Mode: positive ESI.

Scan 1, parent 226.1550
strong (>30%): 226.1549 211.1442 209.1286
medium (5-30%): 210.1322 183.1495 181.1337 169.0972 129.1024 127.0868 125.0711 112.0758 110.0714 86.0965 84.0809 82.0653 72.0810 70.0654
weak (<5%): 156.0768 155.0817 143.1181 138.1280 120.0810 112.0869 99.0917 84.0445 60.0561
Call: Composition C11H20N3O2+; not identified further. Estimated probability 0.93. Observed at 0.4 min.
Ranked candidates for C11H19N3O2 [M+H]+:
  NCCCCC1NC(=O)C2CCCN2C1=O: 0.17
  other: 0.83
Peak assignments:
  70.0654 C4H8N+
  72.0810 C4H10N+
  82.0653 C5H8N+
  84.0809 C5H10N+
  86.0965 C5H12N+
  99.0917 C5H11N2+
  110.0714 C5H8N3+
  112.0758 C6H10NO+
  120.0810 C8H10N+
  125.0711 C6H9N2O+
  127.0868 C6H11N2O+
  129.1024 C6H13N2O+
  169.0972 C8H13N2O2+
  181.1337 C10H17N2O+
  183.1495 C10H19N2O+
  209.1286 C11H17N2O2+
  226.1549 C11H20N3O2+ (precursor)

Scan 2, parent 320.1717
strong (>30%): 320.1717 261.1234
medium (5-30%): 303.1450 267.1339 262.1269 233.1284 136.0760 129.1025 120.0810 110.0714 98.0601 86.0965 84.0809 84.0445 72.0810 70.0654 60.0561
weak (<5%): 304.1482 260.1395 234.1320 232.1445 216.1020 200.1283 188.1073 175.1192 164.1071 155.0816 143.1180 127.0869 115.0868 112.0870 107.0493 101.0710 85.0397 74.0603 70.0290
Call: Mass differences fit NH3 to 303.1450. Candidate ion formulas, none certain: C15H22N5O3+ (95% of fragment height). The first would be C15H21N5O3 as [M+H]+. If C15H22N5O3+: fragment formulas: 303.1450 C15H19N4O3+, 261.1234 C14H17N2O3+, 260.1395 C14H18N3O2+, 233.1284 C13H17N2O2+, 216.1020 C13H14NO2+, 155.0816 C7H11N2O2+, 136.0760 C8H10NO+, 129.1025 C6H13N2O+, 120.0810 C8H10N+, 112.0870 C5H10N3+, 110.0714 C5H8N3+, 98.0601 C5H8NO+, 86.0965 C5H12N+, 84.0809 C5H10N+, 84.0445 C4H6NO+, 72.0810 C4H10N+, 70.0654 C4H8N+. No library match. Observed at 0.4 min.

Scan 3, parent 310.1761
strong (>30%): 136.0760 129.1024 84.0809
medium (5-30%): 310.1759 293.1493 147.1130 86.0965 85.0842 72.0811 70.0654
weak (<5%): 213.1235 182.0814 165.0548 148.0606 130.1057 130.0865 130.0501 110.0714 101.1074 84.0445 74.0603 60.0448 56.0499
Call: Tentatively H-Lys-Tyr-OH, NCCCCC(N)C(=O)NC(Cc1ccc(O)cc1)C(=O)O or a related isomer (C15H23N3O4, [M+H]+). Estimated probability 0.52. Observed at 0.3 min.
Ranked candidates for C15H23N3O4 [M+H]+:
  H-Lys-Tyr-OH, NCCCCC(N)C(=O)NC(Cc1ccc(O)cc1)C(=O)O: 0.39
  tyrosyllysine, NCCCCC(NC(=O)C(N)Cc1ccc(O)cc1)C(=O)O: 0.16
  other: 0.45
Peak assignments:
  70.0654 C4H8N+
  72.0811 C4H10N+
  84.0445 C4H6NO+
  84.0809 C5H10N+
  86.0965 C5H12N+
  101.1074 C5H13N2+
  129.1024 C6H13N2O+
  130.0865 C6H12NO2+
  136.0760 C8H10NO+
  147.1130 C6H15N2O2+
  293.1493 C15H21N2O4+
  310.1759 C15H24N3O4+ (precursor)

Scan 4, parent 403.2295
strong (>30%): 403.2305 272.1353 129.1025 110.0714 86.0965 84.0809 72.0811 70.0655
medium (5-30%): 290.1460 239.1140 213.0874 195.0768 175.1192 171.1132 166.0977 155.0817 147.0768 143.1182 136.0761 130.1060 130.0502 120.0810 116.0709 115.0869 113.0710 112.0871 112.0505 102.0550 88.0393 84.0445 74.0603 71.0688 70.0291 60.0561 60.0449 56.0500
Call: Tentatively Asp-Ile-Arg, CCC(C)C(NC(=O)C(N)CC(=O)O)C(=O)NC(CCCN=C(N)N)C(=O)O or a related isomer (C16H30N6O6, [M+H]+). This scan alone may not settle the call. Estimated probability 0.51. Observed at 0.5 min.
Peak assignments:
  56.0500 C3H6N+
  60.0449 C2H6NO+
  70.0291 C3H4NO+
  70.0655 C4H8N+
  72.0811 C4H10N+
  74.0603 C3H8NO+
  84.0445 C4H6NO+
  84.0809 C5H10N+
  86.0965 C5H12N+
  88.0393 C3H6NO2+
  102.0550 C4H8NO2+
  110.0714 C5H8N3+
  112.0505 C4H6N3O+
  112.0871 C5H10N3+
  113.0710 C5H9N2O+
  115.0869 C5H11N2O+
  116.0709 C5H10NO2+
  120.0810 C8H10N+
  129.1025 C6H13N2O+
  130.0502 C5H8NO3+
  136.0761 C8H10NO+
  143.1182 C7H15N2O+
  147.0768 C5H11N2O3+
  155.0817 C7H11N2O2+
  166.0977 C8H12N3O+
  171.1132 C8H15N2O2+
  175.1192 C6H15N4O2+
  195.0768 C9H11N2O3+
  213.0874 C9H13N2O4+
  239.1140 C10H15N4O3+
  272.1353 C10H18N5O4+
  290.1460 C10H20N5O5+
  403.2305 C16H31N6O6+ (precursor)

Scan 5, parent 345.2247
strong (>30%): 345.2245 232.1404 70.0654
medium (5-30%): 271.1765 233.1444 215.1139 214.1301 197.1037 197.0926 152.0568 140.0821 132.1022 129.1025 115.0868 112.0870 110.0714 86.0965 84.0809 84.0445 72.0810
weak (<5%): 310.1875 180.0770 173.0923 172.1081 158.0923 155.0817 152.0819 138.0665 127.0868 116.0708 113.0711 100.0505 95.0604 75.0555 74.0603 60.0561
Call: Tentatively Gly-Arg-Ile, CCC(C)C(NC(=O)C(CCCN=C(N)N)NC(=O)CN)C(=O)O or a related isomer (C14H28N6O4, [M+H]+). Likely class: Polypeptides. Estimated probability 0.51. Observed at 0.4 min.
Peak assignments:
  70.0654 C4H8N+
  72.0810 C4H10N+
  75.0555 C2H7N2O+
  84.0445 C4H6NO+
  84.0809 C5H10N+
  86.0965 C5H12N+
  100.0505 C3H6N3O+
  110.0714 C5H8N3+
  112.0870 C5H10N3+
  113.0711 C5H9N2O+
  115.0868 C5H11N2O+
  116.0708 C5H10NO2+
  127.0868 C6H11N2O+
  129.1025 C6H13N2O+
  132.1022 C6H14NO2+
  140.0821 C6H10N3O+
  152.0568 C5H6N5O+
  152.0819 C7H10N3O+
  155.0817 C7H11N2O2+
  158.0923 C6H12N3O2+
  172.1081 C7H14N3O2+
  173.0923 C7H13N2O3+
  197.0926 C9H13N2O3+
  197.1037 C8H13N4O2+
  214.1301 C8H16N5O2+
  215.1139 C8H15N4O3+
  232.1404 C8H18N5O3+
  271.1765 C12H23N4O3+
  345.2245 C14H29N6O4+ (precursor)

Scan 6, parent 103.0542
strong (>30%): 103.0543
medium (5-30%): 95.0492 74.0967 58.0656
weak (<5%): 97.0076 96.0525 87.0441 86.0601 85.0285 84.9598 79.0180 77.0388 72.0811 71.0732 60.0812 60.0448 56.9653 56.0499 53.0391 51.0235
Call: Composition C8H7+; not identified further. Another ion of the same compound would help confirm this. Observed at 0.5 min.

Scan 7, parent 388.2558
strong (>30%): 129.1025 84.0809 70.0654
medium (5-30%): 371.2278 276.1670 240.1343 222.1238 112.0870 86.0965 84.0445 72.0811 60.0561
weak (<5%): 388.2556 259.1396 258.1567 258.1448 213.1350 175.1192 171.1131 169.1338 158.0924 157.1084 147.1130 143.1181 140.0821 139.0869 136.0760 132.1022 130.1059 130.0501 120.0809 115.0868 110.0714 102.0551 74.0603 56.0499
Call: Tentatively Gln-Lys-Leu, CC(C)CC(NC(=O)C(CCCCN)NC(=O)C(N)CCC(N)=O)C(=O)O or a related isomer (C17H33N5O5, [M+H]+). Estimated probability 0.50. Observed at 0.4 min.
Ranked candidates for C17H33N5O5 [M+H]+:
  Gln-Lys-Leu, CC(C)CC(NC(=O)C(CCCCN)NC(=O)C(N)CCC(N)=O)C(=O)O: 0.07
  Gln-Lys-Ile, CCC(C)C(NC(=O)C(CCCCN)NC(=O)C(N)CCC(N)=O)C(=O)O: 0.04
  other: 0.89
Peak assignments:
  70.0654 C4H8N+
  72.0811 C4H10N+
  74.0603 C3H8NO+
  84.0445 C4H6NO+
  84.0809 C5H10N+
  86.0965 C5H12N+
  110.0714 C5H8N3+
  112.0870 C5H10N3+
  129.1025 C6H13N2O+
  136.0760 C8H10NO+
  157.1084 C6H13N4O+
  213.1350 C9H17N4O2+
  240.1343 C11H18N3O3+
  258.1448 C11H20N3O4+
  276.1670 C10H22N5O4+
  371.2278 C17H31N4O5+
  388.2556 C17H34N5O5+ (precursor)

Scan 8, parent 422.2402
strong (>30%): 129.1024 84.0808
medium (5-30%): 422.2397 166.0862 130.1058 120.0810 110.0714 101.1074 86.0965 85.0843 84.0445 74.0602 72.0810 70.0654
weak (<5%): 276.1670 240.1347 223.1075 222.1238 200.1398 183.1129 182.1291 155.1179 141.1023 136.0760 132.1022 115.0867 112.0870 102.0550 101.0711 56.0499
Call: C20H32N5O5+; most likely C20H31N5O5 as [M+H]+. No structure assigned. Estimated probability 0.80. Observed at 0.6 min.
Peak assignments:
  70.0654 C4H8N+
  72.0810 C4H10N+
  74.0602 C3H8NO+
  84.0445 C4H6NO+
  84.0808 C5H10N+
  86.0965 C5H12N+
  101.1074 C5H13N2+
  110.0714 C5H8N3+
  120.0810 C8H10N+
  129.1024 C6H13N2O+
  155.1179 C8H15N2O+
  166.0862 C9H12NO2+
  183.1129 C9H15N2O2+
  200.1398 C9H18N3O2+
  422.2397 C20H32N5O5+ (precursor)

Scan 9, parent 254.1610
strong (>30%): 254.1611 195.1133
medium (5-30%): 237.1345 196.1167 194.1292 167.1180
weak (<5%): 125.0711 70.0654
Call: Tentatively Verpacamide A, NC(N)=NCCCC1NC(=O)C2CCCN2C1=O or a related isomer (C11H19N5O2, [M+H]+). Estimated probability 0.60. Observed at 0.4 min.
Ranked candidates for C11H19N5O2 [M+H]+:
  Verpacamide A, NC(N)=NCCCC1NC(=O)C2CCCN2C1=O: 0.60
  other: 0.40
Peak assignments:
  167.1180 C9H15N2O+
  194.1292 C10H16N3O+
  195.1133 C10H15N2O2+
  237.1345 C11H17N4O2+
  254.1611 C11H20N5O2+ (precursor)

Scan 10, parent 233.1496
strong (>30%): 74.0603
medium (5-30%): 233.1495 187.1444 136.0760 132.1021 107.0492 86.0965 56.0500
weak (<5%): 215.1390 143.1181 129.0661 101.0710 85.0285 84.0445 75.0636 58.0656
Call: C10H21N2O4+; most likely C10H20N2O4 as [M+H]+. No structure assigned. Estimated probability 0.98. Observed at 0.6 min.
Ranked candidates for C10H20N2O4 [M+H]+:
  Threonylleucine, CC(C)CC(NC(=O)C(N)C(C)O)C(=O)O: 0.30
  Thr-Ile, CCC(C)C(NC(=O)C(N)C(C)O)C(=O)O: 0.10
  other: 0.60
Peak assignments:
  56.0500 C3H6N+
  74.0603 C3H8NO+
  86.0965 C5H12N+
  107.0492 C7H7O+
  132.1021 C6H14NO2+
  136.0760 C8H10NO+
  187.1444 C9H19N2O2+
  215.1390 C10H19N2O3+
  233.1495 C10H21N2O4+ (precursor)

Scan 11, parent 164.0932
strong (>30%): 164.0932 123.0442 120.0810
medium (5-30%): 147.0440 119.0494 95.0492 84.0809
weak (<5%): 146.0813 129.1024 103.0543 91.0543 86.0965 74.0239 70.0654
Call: By mass alone: 120.0810 C8H10N+, 95.0492 C6H7O+, 84.0809 C5H10N+. Commonly read as 120.0810 (phenylalanine immonium), though other structures fit. No formula scored well. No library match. Observed at 0.4 min.

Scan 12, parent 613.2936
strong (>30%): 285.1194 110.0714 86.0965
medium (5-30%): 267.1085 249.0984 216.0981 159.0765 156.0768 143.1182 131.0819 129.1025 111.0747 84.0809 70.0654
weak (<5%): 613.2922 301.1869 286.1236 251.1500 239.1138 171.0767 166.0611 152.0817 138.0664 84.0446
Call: By mass alone: 159.0765 C6H11N2O3+, 156.0768 C6H10N3O2+, 143.1182 C7H15N2O+, 131.0819 C5H11N2O2+, 129.1025 C6H13N2O+, 110.0714 C5H8N3+, 86.0965 C5H12N+, 84.0809 C5H10N+, 70.0654 C4H8N+. Commonly read as 110.0714 (histidine immonium), 86.0965 (leucine or isoleucine immonium), though other structures fit. Candidate ion formulas, none certain: C24H45N4O14+ (96% of fragment height). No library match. Observed at 0.5 min.

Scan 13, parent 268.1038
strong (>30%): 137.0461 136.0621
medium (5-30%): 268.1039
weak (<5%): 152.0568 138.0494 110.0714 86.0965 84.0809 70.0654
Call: [M+H]+ of C10H13N5O4, probably Adenosine, Nc1ncnc2c1ncn2C1OC(CO)C(O)C1O. Estimated probability 0.79. Observed at 0.4 min.
Ranked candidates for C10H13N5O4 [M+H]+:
  Adenosine, Nc1ncnc2c1ncn2C1OC(CO)C(O)C1O: 0.79
  other: 0.21
Peak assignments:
  84.0809 C5H10N+
  136.0621 C5H6N5+ protonated adenine
  137.0461 C5H5N4O+
  268.1039 C10H14N5O4+ (precursor)

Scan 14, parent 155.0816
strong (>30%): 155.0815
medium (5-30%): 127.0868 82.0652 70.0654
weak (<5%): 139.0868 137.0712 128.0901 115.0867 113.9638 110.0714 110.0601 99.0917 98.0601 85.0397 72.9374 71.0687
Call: Likely Cyclo-prolylglycine, O=C1NCC(=O)N2CCCC12 or a close isomer (C7H10N2O2, [M+H]+). Estimated probability 0.86. Observed at 0.4 min.
Ranked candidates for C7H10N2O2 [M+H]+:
  Cyclo-prolylglycine, O=C1NCC(=O)N2CCCC12: 0.86
  other: 0.14
Peak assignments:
  70.0654 C4H8N+
  82.0652 C5H8N+
  98.0601 C5H8NO+
  99.0917 C5H11N2+
  110.0601 C6H8NO+
  127.0868 C6H11N2O+
  137.0712 C7H9N2O+
  155.0815 C7H11N2O2+ (precursor)

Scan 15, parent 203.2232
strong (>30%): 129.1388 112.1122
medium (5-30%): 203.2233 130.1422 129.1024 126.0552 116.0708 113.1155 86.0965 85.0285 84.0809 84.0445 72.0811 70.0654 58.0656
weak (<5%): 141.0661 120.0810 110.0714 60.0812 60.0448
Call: [M+H]+ of C10H26N4, probably Spermine, NCCCNCCCCNCCCN. Estimated probability 0.84. Observed at 0.3 min.
Ranked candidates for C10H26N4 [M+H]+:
  Spermine, NCCCNCCCCNCCCN: 0.84
  other: 0.16
Peak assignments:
  58.0656 C3H8N+
  70.0654 C4H8N+
  72.0811 C4H10N+
  84.0809 C5H10N+
  86.0965 C5H12N+
  129.1388 C7H17N2+
  203.2233 C10H27N4+ (precursor)

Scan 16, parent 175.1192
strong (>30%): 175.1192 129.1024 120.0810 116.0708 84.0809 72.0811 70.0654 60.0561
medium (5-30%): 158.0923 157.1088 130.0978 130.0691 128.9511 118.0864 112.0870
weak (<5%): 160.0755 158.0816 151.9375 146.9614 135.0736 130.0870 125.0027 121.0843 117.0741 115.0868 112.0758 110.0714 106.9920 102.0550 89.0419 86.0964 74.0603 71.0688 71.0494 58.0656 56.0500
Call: [M+H]+ of C6H14N4O2, probably Arginine, NC(N)=NCCCC(N)C(=O)O. Estimated probability 0.79. Observed at 0.4 min.
Ranked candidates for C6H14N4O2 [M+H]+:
  Arginine, NC(N)=NCCCC(N)C(=O)O: 0.79
  other: 0.21
Peak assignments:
  56.0500 C3H6N+
  70.0654 C4H8N+
  72.0811 C4H10N+
  84.0809 C5H10N+
  102.0550 C4H8NO2+
  112.0870 C5H10N3+
  116.0708 C5H10NO2+
  118.0864 C5H12NO2+
  130.0978 C5H12N3O+
  157.1088 C6H13N4O+
  158.0923 C6H12N3O2+
  175.1192 C6H15N4O2+ (precursor)

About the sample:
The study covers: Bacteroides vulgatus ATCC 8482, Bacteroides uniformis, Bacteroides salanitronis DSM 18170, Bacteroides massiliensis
Mass spectrometer: Q Exactive
Preparation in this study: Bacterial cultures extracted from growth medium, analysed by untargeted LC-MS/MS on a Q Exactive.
Treatment: bile acids added
Strain: Fusobacterium mortiferum
Material: bacterial culture
Time: 72 h
Study: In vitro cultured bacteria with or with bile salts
